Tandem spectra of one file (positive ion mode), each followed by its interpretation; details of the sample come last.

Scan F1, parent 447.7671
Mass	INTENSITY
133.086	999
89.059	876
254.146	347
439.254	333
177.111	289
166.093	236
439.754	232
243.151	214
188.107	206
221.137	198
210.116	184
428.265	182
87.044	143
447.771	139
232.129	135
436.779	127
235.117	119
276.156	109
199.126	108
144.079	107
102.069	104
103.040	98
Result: Small ions: 89.059 C4H9O2+, 87.044 C4H7O2+. RT 3.3 min.

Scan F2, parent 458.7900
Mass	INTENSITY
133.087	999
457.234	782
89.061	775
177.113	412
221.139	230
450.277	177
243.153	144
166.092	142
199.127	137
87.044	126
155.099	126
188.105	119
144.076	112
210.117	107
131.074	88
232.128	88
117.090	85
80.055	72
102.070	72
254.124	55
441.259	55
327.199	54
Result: Small ions: 144.076 C5H10N3O2+, 87.044 C4H7O2+. RT 3.4 min.

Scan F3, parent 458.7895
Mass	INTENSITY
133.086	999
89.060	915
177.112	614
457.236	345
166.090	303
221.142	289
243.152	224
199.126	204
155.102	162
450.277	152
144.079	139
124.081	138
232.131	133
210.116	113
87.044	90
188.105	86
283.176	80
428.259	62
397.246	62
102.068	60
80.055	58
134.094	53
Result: Small ions: 89.060 C4H9O2+, 87.044 C4H7O2+. RT 3.4 min.

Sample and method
Source: Homo sapiens
Mass spectrometer: maXis
Study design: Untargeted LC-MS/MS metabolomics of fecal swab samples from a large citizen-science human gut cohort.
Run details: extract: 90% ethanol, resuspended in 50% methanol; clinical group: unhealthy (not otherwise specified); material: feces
Data set: AmericanGut3K dataset
Repository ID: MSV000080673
